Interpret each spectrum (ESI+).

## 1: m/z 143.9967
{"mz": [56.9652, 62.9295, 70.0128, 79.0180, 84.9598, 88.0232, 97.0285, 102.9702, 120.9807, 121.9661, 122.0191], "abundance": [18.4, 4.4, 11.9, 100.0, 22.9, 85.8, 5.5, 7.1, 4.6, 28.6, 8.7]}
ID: Low-mass fragments fit 97.0285 C5H5O2+, 79.0180 C5H3O+. RT 5.9 min.

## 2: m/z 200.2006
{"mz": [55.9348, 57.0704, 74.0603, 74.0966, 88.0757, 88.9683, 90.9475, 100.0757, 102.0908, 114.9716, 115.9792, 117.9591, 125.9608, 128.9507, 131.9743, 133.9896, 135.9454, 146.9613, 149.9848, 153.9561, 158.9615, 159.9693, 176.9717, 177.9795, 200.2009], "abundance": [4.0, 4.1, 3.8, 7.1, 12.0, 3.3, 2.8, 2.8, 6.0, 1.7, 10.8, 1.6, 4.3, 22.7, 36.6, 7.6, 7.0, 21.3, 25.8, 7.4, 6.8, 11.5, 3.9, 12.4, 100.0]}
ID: Ion formula C12H26NO+; adduct and structure open. A better scan would help confirm this. Some main peaks are unassigned, so the spectrum may be mixed. RT 5.9 min.

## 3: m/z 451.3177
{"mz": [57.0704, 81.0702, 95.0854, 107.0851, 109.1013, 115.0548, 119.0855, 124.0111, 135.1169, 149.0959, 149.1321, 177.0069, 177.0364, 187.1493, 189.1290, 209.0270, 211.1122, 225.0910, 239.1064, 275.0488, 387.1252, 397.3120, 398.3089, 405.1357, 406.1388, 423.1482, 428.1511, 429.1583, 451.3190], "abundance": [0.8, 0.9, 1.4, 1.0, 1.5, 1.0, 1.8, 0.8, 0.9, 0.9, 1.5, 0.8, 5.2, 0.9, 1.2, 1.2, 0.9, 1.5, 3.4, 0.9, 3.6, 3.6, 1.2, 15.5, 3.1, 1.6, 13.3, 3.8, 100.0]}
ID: Ion formula C28H44NaO3+; adduct and structure open. Another ion of the same compound would help confirm this. RT 5.9 min.

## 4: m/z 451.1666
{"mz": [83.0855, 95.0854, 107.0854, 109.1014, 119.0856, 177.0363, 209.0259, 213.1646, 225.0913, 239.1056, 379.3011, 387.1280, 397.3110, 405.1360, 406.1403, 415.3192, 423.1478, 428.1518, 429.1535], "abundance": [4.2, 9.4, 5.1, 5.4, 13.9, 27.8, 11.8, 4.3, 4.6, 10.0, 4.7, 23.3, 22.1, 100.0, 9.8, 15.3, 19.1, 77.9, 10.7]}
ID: Low-mass fragments fit 119.0856 C9H11+, 109.1014 C8H13+, 107.0854 C8H11+, 95.0854 C7H11+. RT 6.0 min.

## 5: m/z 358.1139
{"mz": [74.9901, 81.0699, 87.0441, 91.0212, 93.0697, 95.0855, 107.0856, 109.1012, 121.1010, 133.0318, 133.1010, 135.1165, 147.1168, 148.0425, 149.1323, 161.1325, 163.0752, 215.1802, 221.1537, 238.0899, 247.1684, 279.0929, 310.1105, 358.1133], "abundance": [9.4, 10.6, 20.9, 15.3, 7.4, 7.3, 5.9, 10.2, 9.3, 100.0, 7.6, 10.5, 6.2, 11.6, 9.1, 8.3, 7.3, 6.6, 6.6, 6.1, 6.9, 12.0, 5.8, 6.5], "label": ["C2H3OS+", "C6H9+", "C4H7O2+", "C3H7OS+", "C7H9+", "C7H11+", "C8H11+", "C8H13+", "C9H13+", "C5H9O2S+", "C10H13+", "C10H15+", "C11H15+", "C5H10NO2S+", "C11H17+", "C12H17+", "C10H11O2+", "", "C14H21O2+", "C12H16NO2S+", "C16H23O2+", "C14H17NO3S+•", "C15H20NO4S+ (CH4S lost)", "precursor"]}
ID: Tentative composition C16H24NO4S2+. RT 6.0 min.

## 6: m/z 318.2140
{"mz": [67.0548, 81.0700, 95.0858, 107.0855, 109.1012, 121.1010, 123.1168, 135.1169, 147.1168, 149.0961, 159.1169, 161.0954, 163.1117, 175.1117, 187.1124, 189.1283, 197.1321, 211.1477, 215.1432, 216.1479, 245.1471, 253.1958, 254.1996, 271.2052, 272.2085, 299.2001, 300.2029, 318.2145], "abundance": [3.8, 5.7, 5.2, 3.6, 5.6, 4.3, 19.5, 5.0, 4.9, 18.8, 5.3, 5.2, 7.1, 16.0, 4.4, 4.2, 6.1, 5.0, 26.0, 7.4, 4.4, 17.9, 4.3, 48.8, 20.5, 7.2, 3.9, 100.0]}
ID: Tentative composition C20H29O3+. What was isolated is the M+1 isotope of that ion. RT 6.0 min.

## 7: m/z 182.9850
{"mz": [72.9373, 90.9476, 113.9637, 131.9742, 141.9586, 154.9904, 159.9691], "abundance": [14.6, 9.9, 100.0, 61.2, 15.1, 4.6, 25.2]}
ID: Likely inorganic or metal-containing ion. RT 6.0 min.

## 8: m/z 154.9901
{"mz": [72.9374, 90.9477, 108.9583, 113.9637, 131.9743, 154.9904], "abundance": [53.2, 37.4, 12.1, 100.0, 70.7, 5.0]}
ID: Likely inorganic or metal-containing ion. RT 6.0 min.

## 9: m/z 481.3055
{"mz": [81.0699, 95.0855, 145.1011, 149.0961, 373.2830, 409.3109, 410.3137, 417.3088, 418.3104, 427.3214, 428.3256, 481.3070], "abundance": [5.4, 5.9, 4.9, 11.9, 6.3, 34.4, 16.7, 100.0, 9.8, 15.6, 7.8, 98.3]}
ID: Low-mass fragments fit 149.0961 C10H13O+, 95.0855 C7H11+, 81.0699 C6H9+. RT 6.0 min.

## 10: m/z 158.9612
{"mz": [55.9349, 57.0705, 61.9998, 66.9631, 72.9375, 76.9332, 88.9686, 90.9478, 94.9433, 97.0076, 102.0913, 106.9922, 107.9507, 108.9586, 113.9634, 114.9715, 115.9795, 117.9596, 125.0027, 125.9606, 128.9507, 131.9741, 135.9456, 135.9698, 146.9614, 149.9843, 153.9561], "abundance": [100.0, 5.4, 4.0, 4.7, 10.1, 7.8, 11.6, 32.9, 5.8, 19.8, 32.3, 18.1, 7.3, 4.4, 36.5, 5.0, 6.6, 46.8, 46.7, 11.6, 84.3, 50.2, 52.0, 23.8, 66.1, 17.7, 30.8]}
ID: Likely inorganic or metal-containing ion. RT 6.1 min.

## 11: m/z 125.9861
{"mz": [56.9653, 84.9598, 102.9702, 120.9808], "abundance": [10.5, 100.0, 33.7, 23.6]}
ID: Reads as calcium adduct ion (CaC3H4NO2+). RT 6.1 min.

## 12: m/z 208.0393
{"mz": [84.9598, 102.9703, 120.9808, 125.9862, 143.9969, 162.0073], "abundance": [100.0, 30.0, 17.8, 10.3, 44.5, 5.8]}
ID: Reads as calcium adduct ion (CaC7H10N3O2+). RT 6.1 min.

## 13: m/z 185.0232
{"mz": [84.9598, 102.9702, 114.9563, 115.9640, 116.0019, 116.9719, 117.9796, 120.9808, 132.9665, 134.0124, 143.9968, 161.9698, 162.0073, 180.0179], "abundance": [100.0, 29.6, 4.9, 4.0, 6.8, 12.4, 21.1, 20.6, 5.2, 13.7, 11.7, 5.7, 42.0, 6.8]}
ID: Reads as calcium adduct ion (CaC5H9N2O3+). RT 6.1 min.

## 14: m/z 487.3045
{"mz": [70.0452, 81.0700, 83.0854, 91.0541, 91.1159, 95.0855, 107.0854, 109.1011, 119.0851, 121.1014, 133.1010, 135.1164, 161.1326, 185.8407, 187.1116, 243.1767, 332.7113, 419.1792, 451.2805, 469.2935], "abundance": [8.9, 13.1, 14.7, 8.9, 8.7, 18.2, 16.7, 23.9, 17.8, 15.1, 12.7, 10.8, 12.9, 10.4, 14.7, 11.6, 10.6, 39.4, 36.7, 100.0], "label": ["", "C6H9+", "C6H11+", "C7H7+", "", "C7H11+", "C8H11+", "C8H13+", "C9H11+", "C9H13+", "C10H13+", "C10H15+", "C12H17+", "", "C13H15O+", "", "", "", "", "C29H41O5+ (H2O lost)"]}
ID: Tentatively Kendomycin, CC1=CC(C)CCC2OC(C3=C(O)C(=O)C(C)=C4OC(O)(C=C43)C(C)CC(C)C1)C(C)C(O)C2C (C29H42O6, [M+H]+). RT 6.1 min.
Structure candidates for C29H42O6 [M+H]+, most likely first: Kendomycin, CC1=CC(C)CCC2OC(C3=C(O)C(=O)C(C)=C4OC(O)(C=C43)C(C)CC(C)C1)C(C)C(O)C2C: 59% | CC1=CC(C)CCC2OC(C3C(=O)C(=O)C(C)=C4OC(O)(C=C43)C(C)CC(C)C1)C(C)C(O)C2C: 4% | other: 37%

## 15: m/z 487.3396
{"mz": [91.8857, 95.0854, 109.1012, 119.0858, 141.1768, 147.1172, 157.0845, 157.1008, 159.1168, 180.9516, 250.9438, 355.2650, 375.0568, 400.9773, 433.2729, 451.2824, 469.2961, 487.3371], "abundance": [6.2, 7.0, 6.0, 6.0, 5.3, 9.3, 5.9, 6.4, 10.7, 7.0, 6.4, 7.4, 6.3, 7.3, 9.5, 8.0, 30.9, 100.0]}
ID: Tentative composition C28H48NaO5+. Another ion of the same compound would help confirm this. RT 6.1 min.

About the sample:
Species: Rattus norvegicus
Acquired on: maXis
Material: feces
Method: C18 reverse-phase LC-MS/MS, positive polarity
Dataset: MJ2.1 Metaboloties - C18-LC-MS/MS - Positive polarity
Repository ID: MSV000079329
